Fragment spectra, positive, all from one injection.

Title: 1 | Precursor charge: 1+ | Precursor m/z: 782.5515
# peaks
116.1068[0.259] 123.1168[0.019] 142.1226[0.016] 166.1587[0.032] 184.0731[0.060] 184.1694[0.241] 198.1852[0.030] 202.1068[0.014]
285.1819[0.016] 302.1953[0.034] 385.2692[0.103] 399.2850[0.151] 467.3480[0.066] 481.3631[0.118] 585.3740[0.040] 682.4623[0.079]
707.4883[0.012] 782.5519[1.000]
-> Fragments with one fitting formula: 166.1587 C11H20N+, 142.1226 C8H16NO+, 123.1168 C9H15+. No formula scored well. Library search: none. It comes off at 998 s.

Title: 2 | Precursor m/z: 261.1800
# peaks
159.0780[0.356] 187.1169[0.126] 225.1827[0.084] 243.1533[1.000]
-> Best ion formula, uncertain: C12H25N2O4+. Much of the strong signal is not assigned to this ion. It comes off at 857 s.

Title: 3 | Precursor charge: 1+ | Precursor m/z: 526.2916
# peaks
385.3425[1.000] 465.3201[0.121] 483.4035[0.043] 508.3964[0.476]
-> The ion is C27H45NO7P+. This scan alone may not settle the call. Much of the strong signal is not assigned to this ion. It comes off at 972 s.

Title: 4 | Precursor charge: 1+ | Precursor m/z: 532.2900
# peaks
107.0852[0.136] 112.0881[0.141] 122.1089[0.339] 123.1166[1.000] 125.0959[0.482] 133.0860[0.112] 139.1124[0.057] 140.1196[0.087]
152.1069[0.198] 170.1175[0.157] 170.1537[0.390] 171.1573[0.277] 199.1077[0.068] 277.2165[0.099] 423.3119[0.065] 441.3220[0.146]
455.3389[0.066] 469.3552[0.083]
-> Fragments with one fitting formula: 170.1175 C9H16NO2+, 152.1069 C9H14NO+, 139.1124 C9H15O+, 133.0860 C6H13O3+, 123.1166 C9H15+, 107.0852 C8H11+. Ranked ion formulas (unconfirmed): C29H42NO8+, score 0.32. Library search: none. It comes off at 783 s.

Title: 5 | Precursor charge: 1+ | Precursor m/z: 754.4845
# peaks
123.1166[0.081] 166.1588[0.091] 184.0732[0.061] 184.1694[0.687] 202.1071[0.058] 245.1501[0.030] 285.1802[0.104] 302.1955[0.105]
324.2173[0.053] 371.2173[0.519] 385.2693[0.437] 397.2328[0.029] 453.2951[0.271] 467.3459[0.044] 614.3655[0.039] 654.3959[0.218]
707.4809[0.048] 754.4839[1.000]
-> Best ion formula, uncertain: C39H68N3O11+. Estimated probability 0.59. It comes off at 959 s.
Peak formulas, by exact mass: 123.1166: C9H15+; 166.1588: C11H20N+; 184.1694: C11H22NO+; 202.1071: C9H16NO4+; 245.1501: C11H21N2O4+; 285.1802: C14H25N2O4+; 302.1955: C15H28NO5+; 324.2173: C18H30NO4+; 371.2173: C18H31N2O6+; 385.2693: C20H37N2O5+; 397.2328: C20H33N2O6+; 453.2951: C24H41N2O6+; 467.3459: C26H47N2O5+; 614.3655: C30H52N3O10+; 754.4839: C39H68N3O11+ precursor

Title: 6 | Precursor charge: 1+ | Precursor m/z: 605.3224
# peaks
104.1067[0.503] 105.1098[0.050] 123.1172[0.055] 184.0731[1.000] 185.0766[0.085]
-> Fragments with one fitting formula: 123.1172 C9H15+, 104.1067 C5H14NO+. Often a marker: 104.1067 (choline); isomers are possible. No formula scored well. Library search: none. It comes off at 1010 s.

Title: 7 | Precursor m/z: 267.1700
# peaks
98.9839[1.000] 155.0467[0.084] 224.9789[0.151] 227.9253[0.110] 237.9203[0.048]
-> Ranked ion formulas (unconfirmed): C12H28O4P+, score 0.11. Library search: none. It comes off at 800 s.

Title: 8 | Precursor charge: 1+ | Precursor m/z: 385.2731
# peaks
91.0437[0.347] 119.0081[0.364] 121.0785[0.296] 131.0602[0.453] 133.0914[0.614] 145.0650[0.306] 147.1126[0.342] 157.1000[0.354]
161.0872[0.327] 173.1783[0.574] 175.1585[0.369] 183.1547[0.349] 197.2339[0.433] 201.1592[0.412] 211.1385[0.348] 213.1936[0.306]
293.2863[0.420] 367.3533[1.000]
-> The ion is C25H37O3+. This scan alone may not settle the call. Much of the strong signal is not assigned to this ion. It comes off at 933 s.

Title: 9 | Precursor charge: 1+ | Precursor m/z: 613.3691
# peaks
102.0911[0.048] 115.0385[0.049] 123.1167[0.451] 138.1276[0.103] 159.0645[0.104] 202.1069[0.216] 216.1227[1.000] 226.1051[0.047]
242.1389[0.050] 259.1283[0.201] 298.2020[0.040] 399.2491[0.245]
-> Best ion formula, uncertain: C34H54NaO8+. This scan alone may not settle the call. Much of the strong signal is not assigned to this ion. It comes off at 795 s.

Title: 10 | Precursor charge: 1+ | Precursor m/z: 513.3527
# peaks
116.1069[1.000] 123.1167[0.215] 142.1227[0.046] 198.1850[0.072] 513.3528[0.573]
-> Fragments with one fitting formula: 123.1167 C9H15+. Ranked ion formulas (unconfirmed): C27H49N2O7+, score 0.43. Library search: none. It comes off at 789 s.

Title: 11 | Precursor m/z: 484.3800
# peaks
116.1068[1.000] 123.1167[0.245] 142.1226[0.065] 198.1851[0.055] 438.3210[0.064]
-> Fragments with one fitting formula: 142.1226 C8H16NO+, 123.1167 C9H15+. Ranked ion formulas (unconfirmed): C28H54NO3S+, score 0.32. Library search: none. It comes off at 822 s.

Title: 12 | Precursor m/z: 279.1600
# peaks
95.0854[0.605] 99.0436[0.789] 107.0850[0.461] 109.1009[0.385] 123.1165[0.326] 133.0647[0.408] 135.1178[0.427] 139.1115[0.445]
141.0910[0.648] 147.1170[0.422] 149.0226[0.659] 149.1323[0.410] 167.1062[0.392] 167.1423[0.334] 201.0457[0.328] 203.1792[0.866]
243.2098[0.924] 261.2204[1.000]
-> Fragments with one fitting formula: 149.1323 C11H17+, 147.1170 C11H15+, 141.0910 C8H13O2+, 123.1165 C9H15+, 109.1009 C8H13+, 107.0850 C8H11+, 95.0854 C7H11+. No formula scored well. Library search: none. It comes off at 939 s.

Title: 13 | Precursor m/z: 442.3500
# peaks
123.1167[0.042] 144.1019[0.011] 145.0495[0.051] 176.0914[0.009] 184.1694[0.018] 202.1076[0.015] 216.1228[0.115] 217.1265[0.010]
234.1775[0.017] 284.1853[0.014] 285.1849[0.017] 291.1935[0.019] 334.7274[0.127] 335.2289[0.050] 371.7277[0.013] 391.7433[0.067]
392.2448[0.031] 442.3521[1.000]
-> Fragments with one fitting formula: 144.1019 C7H14NO2+, 123.1167 C9H15+. No formula scored well. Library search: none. It comes off at 981 s.

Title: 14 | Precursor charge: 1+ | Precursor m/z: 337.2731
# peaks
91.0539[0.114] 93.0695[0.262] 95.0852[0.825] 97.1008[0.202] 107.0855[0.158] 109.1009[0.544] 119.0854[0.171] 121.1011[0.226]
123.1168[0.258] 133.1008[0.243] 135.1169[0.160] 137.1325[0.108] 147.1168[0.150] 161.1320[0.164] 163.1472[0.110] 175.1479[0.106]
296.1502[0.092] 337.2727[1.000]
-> Likely the lipid MG 18:2 (C21H38O4, [M+H-H2O]+). Estimated probability 0.70. It comes off at 991 s.
Peak formulas, by exact mass: 91.0539: C7H7+; 93.0695: C7H9+; 95.0852: C7H11+; 97.1008: C7H13+; 107.0855: C8H11+; 109.1009: C8H13+; 119.0854: C9H11+; 121.1011: C9H13+; 123.1168: C9H15+; 133.1008: C10H13+; 135.1169: C10H15+; 137.1325: C10H17+; 147.1168: C11H15+; 161.1320: C12H17+; 163.1472: C12H19+; 175.1479: C13H19+; 337.2727: C21H37O3+ precursor

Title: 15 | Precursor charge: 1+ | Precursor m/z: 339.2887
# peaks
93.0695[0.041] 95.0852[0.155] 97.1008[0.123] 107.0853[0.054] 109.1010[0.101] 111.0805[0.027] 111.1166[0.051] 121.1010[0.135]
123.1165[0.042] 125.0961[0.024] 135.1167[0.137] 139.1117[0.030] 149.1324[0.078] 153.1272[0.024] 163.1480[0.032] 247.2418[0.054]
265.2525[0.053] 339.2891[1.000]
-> Likely formula C21H40O4 ([M+H-H2O]+, ion C21H39O3+). Estimated probability 0.84. It comes off at 946 s.
Peak formulas, by exact mass: 93.0695: C7H9+; 95.0852: C7H11+; 97.1008: C7H13+; 107.0853: C8H11+; 109.1010: C8H13+; 111.0805: C7H11O+; 111.1166: C8H15+; 121.1010: C9H13+; 123.1165: C9H15+; 125.0961: C8H13O+; 135.1167: C10H15+; 139.1117: C9H15O+; 149.1324: C11H17+; 153.1272: C10H17O+; 163.1480: C12H19+; 247.2418: C18H31+; 265.2525: C18H33O+; 339.2891: C21H39O3+ precursor

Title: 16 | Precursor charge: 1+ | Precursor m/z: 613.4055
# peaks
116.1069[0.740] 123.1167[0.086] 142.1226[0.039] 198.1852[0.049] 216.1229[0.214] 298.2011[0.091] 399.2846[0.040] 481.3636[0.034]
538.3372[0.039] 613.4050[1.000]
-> Likely formula C32H56N2O9 ([M+H]+, ion C32H57N2O9+). Estimated probability 0.75. It comes off at 864 s.
Peak formulas, by exact mass: 116.1069: C6H14NO+; 123.1167: C9H15+; 142.1226: C8H16NO+; 198.1852: C12H24NO+; 216.1229: C10H18NO4+; 298.2011: C16H28NO4+; 399.2846: C21H39N2O5+; 481.3636: C27H49N2O5+; 538.3372: C29H48NO8+; 613.4050: C32H57N2O9+ precursor

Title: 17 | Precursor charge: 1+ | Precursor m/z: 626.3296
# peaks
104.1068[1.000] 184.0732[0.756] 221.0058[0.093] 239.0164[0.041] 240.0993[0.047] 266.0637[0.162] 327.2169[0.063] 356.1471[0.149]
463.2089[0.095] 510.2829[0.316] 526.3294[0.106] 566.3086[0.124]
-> Losses from the precursor: C2H4O2 to 566.3086. Fragments with one fitting formula: 104.1068 C5H14NO+. Often a marker: 104.1068 (choline); isomers are possible. No formula scored well. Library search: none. It comes off at 935 s.

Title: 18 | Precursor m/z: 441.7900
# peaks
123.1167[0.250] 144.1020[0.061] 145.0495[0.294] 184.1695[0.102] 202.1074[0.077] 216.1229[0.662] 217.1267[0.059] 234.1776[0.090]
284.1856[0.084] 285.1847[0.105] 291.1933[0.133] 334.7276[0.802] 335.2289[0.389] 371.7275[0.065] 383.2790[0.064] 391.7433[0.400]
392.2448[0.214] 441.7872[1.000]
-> Fragments with one fitting formula: 144.1020 C7H14NO2+, 123.1167 C9H15+. No formula scored well. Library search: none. It comes off at 981 s.

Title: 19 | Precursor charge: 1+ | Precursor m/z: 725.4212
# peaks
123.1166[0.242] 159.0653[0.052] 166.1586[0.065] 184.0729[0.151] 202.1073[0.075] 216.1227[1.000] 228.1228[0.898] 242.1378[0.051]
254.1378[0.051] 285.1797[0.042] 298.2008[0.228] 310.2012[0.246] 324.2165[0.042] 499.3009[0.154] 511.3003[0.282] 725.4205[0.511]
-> Fragments with one fitting formula: 166.1586 C11H20N+, 123.1166 C9H15+. No formula scored well. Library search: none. It comes off at 1020 s.

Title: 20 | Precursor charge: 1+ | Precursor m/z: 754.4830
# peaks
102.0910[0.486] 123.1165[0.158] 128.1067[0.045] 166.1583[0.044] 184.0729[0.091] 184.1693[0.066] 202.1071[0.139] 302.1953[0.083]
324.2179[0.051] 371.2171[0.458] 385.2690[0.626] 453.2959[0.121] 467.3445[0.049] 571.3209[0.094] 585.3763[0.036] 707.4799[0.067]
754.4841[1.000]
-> Fragments with one fitting formula: 166.1583 C11H20N+, 123.1165 C9H15+. Ranked ion formulas (unconfirmed): C37H73NO12P+, score 0.23. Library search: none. It comes off at 882 s.

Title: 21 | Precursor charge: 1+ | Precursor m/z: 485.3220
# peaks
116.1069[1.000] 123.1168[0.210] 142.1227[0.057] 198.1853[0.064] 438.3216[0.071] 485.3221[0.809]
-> Best ion formula, uncertain: C25H45N2O7+. Estimated probability 0.76. It comes off at 817 s.
Peak formulas, by exact mass: 116.1069: C6H14NO+; 123.1168: C9H15+; 142.1227: C8H16NO+; 198.1853: C12H24NO+; 485.3221: C25H45N2O7+ precursor

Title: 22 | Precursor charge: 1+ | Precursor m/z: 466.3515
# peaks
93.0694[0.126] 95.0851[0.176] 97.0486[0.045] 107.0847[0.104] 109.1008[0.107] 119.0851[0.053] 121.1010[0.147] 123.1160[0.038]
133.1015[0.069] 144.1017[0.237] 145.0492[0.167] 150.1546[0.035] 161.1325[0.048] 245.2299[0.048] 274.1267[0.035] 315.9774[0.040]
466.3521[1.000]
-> A weak lead: CAR 20:3;O, C27H47NO5, [M+H]+. Estimated probability 0.64. It comes off at 895 s.
Peak formulas, by exact mass: 93.0694: C7H9+; 95.0851: C7H11+; 107.0847: C8H11+; 109.1008: C8H13+; 119.0851: C9H11+; 121.1010: C9H13+; 123.1160: C9H15+; 133.1015: C10H13+; 144.1017: C7H14NO2+; 145.0492: C6H9O4+; 161.1325: C12H17+; 466.3521: C27H48NO5+ precursor

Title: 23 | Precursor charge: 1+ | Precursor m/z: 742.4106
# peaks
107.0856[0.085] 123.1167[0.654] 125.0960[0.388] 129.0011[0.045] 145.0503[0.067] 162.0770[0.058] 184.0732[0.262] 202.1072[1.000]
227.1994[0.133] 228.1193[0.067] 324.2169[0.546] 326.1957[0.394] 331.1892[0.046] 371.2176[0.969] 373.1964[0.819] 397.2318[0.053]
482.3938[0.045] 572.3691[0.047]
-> Fragments with one fitting formula: 123.1167 C9H15+, 107.0856 C8H11+. No formula scored well. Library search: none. It comes off at 858 s.

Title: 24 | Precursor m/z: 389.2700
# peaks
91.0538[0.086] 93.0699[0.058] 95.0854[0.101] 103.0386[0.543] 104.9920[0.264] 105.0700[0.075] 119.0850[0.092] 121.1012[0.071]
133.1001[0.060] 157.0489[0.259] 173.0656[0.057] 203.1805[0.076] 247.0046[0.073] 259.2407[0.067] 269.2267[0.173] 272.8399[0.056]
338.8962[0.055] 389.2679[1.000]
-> Best ion formula, uncertain: C24H37O4+. Estimated probability 0.72. It comes off at 1026 s.
Peak formulas, by exact mass: 91.0538: C7H7+; 93.0699: C7H9+; 95.0854: C7H11+; 103.0386: C4H7O3+; 105.0700: C8H9+; 119.0850: C9H11+; 121.1012: C9H13+; 133.1001: C10H13+; 157.0489: C7H9O4+; 259.2407: C19H31+; 269.2267: C20H29+; 389.2679: C24H37O4+ precursor

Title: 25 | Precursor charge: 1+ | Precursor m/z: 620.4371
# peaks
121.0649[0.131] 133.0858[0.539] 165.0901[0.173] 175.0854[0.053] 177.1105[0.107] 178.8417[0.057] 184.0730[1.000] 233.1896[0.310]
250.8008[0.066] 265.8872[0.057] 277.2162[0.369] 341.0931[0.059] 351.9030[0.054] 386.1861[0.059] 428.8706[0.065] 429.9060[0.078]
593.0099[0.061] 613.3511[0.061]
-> Fragments with one fitting formula: 133.0858 C6H13O3+, 121.0649 C8H9O+. Often a marker: 133.0858 (polyethylene glycol unit); isomers are possible. No formula scored well. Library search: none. It comes off at 824 s.

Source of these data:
Organism: Papio anubis
MS platform: LTQ Orbitrap Velos (Thermo Scientific)
Sample: material: fetal cardiac tissue
Study: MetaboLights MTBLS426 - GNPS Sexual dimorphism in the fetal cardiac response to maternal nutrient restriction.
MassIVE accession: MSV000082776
